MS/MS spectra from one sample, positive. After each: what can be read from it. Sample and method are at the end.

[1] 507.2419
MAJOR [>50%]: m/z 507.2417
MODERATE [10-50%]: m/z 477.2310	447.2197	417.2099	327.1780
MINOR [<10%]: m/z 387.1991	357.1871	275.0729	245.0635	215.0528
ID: Ion C21H40NaO12+, likely [M+Na]+ of C21H40O12; structure open. This ion alone may not settle the call. Confidence 0.83. Retention 5.9 min.
Assigned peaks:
m/z 215.0528 C7H12NaO6+
m/z 245.0635 C8H14NaO7+
m/z 327.1780 C15H28NaO6+
m/z 387.1991 C17H32NaO8+
m/z 417.2099 C18H34NaO9+ (C3H6O3 lost)
m/z 447.2197 C19H36NaO10+ (C2H4O2 lost)
m/z 477.2310 C20H38NaO11+ (CH2O lost)
m/z 507.2417 C21H40NaO12+ (precursor)

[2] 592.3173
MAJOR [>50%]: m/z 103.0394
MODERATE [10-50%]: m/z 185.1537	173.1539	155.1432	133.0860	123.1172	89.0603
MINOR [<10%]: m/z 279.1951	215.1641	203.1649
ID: Ion formula probably C24H50NO15+. Confidence 0.66. Retention 6.0 min.
Assigned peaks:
m/z 89.0603 C4H9O2+
m/z 103.0394 C4H7O3+
m/z 123.1172 C9H15+
m/z 133.0860 C6H13O3+
m/z 155.1432 C10H19O+
m/z 173.1539 C10H21O2+
m/z 185.1537 C11H21O2+
m/z 203.1649 C11H23O3+
m/z 215.1641 C12H23O3+

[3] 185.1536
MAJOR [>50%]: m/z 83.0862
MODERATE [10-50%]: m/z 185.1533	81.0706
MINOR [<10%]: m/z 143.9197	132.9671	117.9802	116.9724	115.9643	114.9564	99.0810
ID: Ion C11H21O2+, likely [M+H]+ of C11H20O2; structure open. Confidence 0.70. Retention 6.0 min.
Assigned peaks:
m/z 81.0706 C6H9+
m/z 83.0862 C6H11+
m/z 185.1533 C11H21O2+ (precursor)

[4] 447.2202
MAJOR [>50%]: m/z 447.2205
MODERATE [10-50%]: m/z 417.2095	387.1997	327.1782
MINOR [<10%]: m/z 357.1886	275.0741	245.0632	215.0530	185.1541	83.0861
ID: Ion C19H36NaO10+, likely [M+Na]+ of C19H36O10; structure open. This ion alone may not settle the call. Confidence 0.77. Retention 6.0 min.
Assigned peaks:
m/z 83.0861 C6H11+
m/z 185.1541 C11H21O2+
m/z 215.0530 C7H12NaO6+
m/z 245.0632 C8H14NaO7+
m/z 275.0741 C9H16NaO8+
m/z 327.1782 C15H28NaO6+
m/z 357.1886 C16H30NaO7+ (C3H6O3 lost)
m/z 387.1997 C17H32NaO8+ (C2H4O2 lost)
m/z 417.2095 C18H34NaO9+ (CH2O lost)
m/z 447.2205 C19H36NaO10+ (precursor)

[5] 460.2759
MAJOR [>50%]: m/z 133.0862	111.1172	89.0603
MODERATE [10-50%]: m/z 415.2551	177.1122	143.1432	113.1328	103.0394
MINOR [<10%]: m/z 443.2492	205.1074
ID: Ion C19H42NO11+, likely [M+NH4]+ of C19H38O11; structure open. Confidence 0.74. Retention 6.1 min.
Assigned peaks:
m/z 89.0603 C4H9O2+
m/z 103.0394 C4H7O3+
m/z 111.1172 C8H15+
m/z 113.1328 C8H17+
m/z 133.0862 C6H13O3+
m/z 143.1432 C9H19O+
m/z 177.1122 C8H17O4+
m/z 205.1074 C9H17O5+
m/z 415.2551 C18H39O10+ (CH3NO lost)
m/z 443.2492 C19H39O11+ (NH3 lost)
Chance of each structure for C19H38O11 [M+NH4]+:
O=COCCOCCOCCOCCOCCOCCOCCOCCOCCO (in silico): 0.17
O=C(O)CCOCCOCCOCCOCCOCCOCCOCCOCCO: 0.03
none of these: 0.80

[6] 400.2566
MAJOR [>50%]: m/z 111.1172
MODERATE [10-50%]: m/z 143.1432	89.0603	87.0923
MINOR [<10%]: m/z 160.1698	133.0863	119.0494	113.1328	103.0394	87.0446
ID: Small ions: 113.1328 C8H17+, 111.1172 C8H15+, 103.0394 C4H7O3+, 89.0603 C4H9O2+, 87.0923 C4H11N2+. Formula candidates: C18H34N5O5+ 0.13. Retention 6.1 min.

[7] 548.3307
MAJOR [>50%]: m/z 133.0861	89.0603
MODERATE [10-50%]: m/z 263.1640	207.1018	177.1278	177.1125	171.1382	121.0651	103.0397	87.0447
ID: Ion formula probably C23H50NO13+. A better scan would help confirm this. Confidence 0.52. Retention 6.1 min.
Assigned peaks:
m/z 87.0447 C4H7O2+
m/z 89.0603 C4H9O2+
m/z 103.0397 C4H7O3+
m/z 121.0651 C8H9O+
m/z 133.0861 C6H13O3+
m/z 171.1382 C10H19O2+
m/z 177.1125 C8H17O4+
m/z 177.1278 C12H17O+
m/z 207.1018 C12H15O3+
m/z 263.1640 C16H23O3+
Chance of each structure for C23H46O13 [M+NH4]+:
O=C(O)CCOCCOCCOCCOCCOCCOCCOCCOCCOCCOCCO: 0.09
COC(=O)COCCOCCOCCOCCOCCOCCOCCOCCOCCOCCO: 0.05
O=COCCOCCOCCOCCOCCOCCOCCOCCOCCOCCOCCO (in silico): 0.05
none of these: 0.81

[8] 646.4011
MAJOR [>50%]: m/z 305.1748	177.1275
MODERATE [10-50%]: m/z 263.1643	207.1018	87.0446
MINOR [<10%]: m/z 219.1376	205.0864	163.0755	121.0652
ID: Ion C36H56NO9+, likely [M+NH4]+ of C36H52O9; structure open. Confidence 0.86. Retention 6.1 min.
Assigned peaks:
m/z 87.0446 C4H7O2+
m/z 121.0652 C8H9O+
m/z 163.0755 C10H11O2+
m/z 177.1275 C12H17O+
m/z 205.0864 C12H13O3+
m/z 207.1018 C12H15O3+
m/z 263.1643 C16H23O3+
m/z 305.1748 C18H25O4+
Chance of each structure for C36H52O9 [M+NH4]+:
CC(=O)Oc1c(C)cc(CCC(=O)OCCOCCOCCOC(=O)CCc2cc(C)c(O)c(C(C)(C)C)c2)cc1C(C)(C)C (in silico): 0.20
none of these: 0.80

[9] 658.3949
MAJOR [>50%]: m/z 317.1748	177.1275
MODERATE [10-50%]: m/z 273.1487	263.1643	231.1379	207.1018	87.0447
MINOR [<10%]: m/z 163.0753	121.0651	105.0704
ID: Ion formula probably C37H56NO9+. Confidence 0.66. Retention 6.1 min.
Assigned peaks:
m/z 87.0447 C4H7O2+
m/z 105.0704 C8H9+
m/z 121.0651 C8H9O+
m/z 163.0753 C10H11O2+
m/z 177.1275 C12H17O+
m/z 207.1018 C12H15O3+
m/z 231.1379 C15H19O2+
m/z 263.1643 C16H23O3+
m/z 273.1487 C17H21O3+
m/z 317.1748 C19H25O4+

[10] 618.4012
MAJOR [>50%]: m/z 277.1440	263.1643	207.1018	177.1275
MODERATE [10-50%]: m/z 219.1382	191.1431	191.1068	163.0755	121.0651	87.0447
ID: Tentatively Cc1cc(CCC(=O)OCCOCCCOCCOC(=O)CCc2cc(C)c(O)c(C(C)(C)C)c2)cc(C(C)(C)C)c1O or a related isomer (C35H52O8, [M+NH4]+). Likely class: Benzene and substituted derivatives. Confidence 0.52. Retention 6.2 min.
Assigned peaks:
m/z 87.0447 C4H7O2+
m/z 121.0651 C8H9O+
m/z 163.0755 C10H11O2+
m/z 177.1275 C12H17O+
m/z 191.1068 C12H15O2+
m/z 191.1431 C13H19O+
m/z 207.1018 C12H15O3+
m/z 219.1382 C14H19O2+
m/z 263.1643 C16H23O3+
m/z 277.1440 C16H21O4+
Chance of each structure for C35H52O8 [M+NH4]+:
Cc1cc(CCC(=O)OCCOCCCOCCOC(=O)CCc2cc(C)c(O)c(C(C)(C)C)c2)cc(C(C)(C)C)c1O: 0.23
CCC(C)(C)c1cc(CCC(=O)OCCOCCOCCOC(=O)CCc2cc(C)c(O)c(C(C)(C)C)c2)cc(C)c1O (in silico): 0.07
Cc1cc(CCC(=O)OCCOCC(C)OCCOC(=O)CCc2cc(C)c(O)c(C(C)(C)C)c2)cc(C(C)(C)C)c1O: 0.04
none of these: 0.66

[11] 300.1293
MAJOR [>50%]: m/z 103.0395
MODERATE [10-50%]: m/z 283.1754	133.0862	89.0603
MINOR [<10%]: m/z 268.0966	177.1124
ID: Formula candidates: C10H22NO9+ 0.85. Under C10H22NO9+: main product ions: 177.1124 C8H17O4+, 133.0862 C6H13O3+, 103.0395 C4H7O3+, 89.0603 C4H9O2+. Retention 6.2 min.

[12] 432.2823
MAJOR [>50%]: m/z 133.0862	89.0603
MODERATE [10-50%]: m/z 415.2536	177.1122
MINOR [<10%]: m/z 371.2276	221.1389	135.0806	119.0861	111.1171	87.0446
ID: Tentatively Nonaethylene glycol, OCCOCCOCCOCCOCCOCCOCCOCCOCCO (C18H38O10, [M+NH4]+). Likely class: Organooxygen compounds. Confidence 0.50. Retention 6.2 min.
Assigned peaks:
m/z 87.0446 C4H7O2+
m/z 89.0603 C4H9O2+
m/z 119.0861 C9H11+
m/z 133.0862 C6H13O3+
m/z 177.1122 C8H17O4+
m/z 415.2536 C18H39O10+ (NH3 lost)
Chance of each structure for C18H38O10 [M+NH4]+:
Nonaethylene glycol, OCCOCCOCCOCCOCCOCCOCCOCCOCCO: 0.50
none of these: 0.50

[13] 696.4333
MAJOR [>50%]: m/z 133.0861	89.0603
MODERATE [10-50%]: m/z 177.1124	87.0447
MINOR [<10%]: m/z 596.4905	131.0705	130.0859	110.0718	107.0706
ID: Tentatively HO-PEG15-OH, OCCOCCOCCOCCOCCOCCOCCOCCOCCOCCOCCOCCOCCOCCOCCO (C30H62O16, [M+NH4]+). Likely class: Organooxygen compounds. Confidence 0.51. Retention 6.2 min.
Assigned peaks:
m/z 87.0447 C4H7O2+
m/z 89.0603 C4H9O2+
m/z 133.0861 C6H13O3+
m/z 177.1124 C8H17O4+
Chance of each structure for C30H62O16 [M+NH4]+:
HO-PEG15-OH, OCCOCCOCCOCCOCCOCCOCCOCCOCCOCCOCCOCCOCCOCCOCCO: 0.51
none of these: 0.49

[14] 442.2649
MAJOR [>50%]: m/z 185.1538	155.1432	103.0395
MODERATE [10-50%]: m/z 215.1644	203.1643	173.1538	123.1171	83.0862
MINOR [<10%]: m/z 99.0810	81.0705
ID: Ion C19H40NO10+, likely [M+NH4]+ of C19H36O10; structure open. Confidence 0.86. Retention 6.2 min.
Assigned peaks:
m/z 81.0705 C6H9+
m/z 83.0862 C6H11+
m/z 99.0810 C6H11O+
m/z 103.0395 C4H7O3+
m/z 123.1171 C9H15+
m/z 155.1432 C10H19O+
m/z 173.1538 C10H21O2+
m/z 185.1538 C11H21O2+
m/z 203.1643 C11H23O3+
m/z 215.1644 C12H23O3+

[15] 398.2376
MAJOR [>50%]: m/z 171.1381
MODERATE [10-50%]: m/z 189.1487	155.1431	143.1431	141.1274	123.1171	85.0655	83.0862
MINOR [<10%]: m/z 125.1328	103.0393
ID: Ion formula probably C17H36NO9+. Confidence 0.60. Retention 6.2 min.
Assigned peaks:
m/z 83.0862 C6H11+
m/z 85.0655 C5H9O+
m/z 103.0393 C4H7O3+
m/z 123.1171 C9H15+
m/z 125.1328 C9H17+
m/z 141.1274 C9H17O+
m/z 143.1431 C9H19O+
m/z 155.1431 C10H19O+
m/z 171.1381 C10H19O2+
m/z 189.1487 C10H21O3+

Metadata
Acquired on: Q Exactive
Preparation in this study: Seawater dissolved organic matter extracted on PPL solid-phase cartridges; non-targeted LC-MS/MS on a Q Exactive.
Run type: pooled QC
Project: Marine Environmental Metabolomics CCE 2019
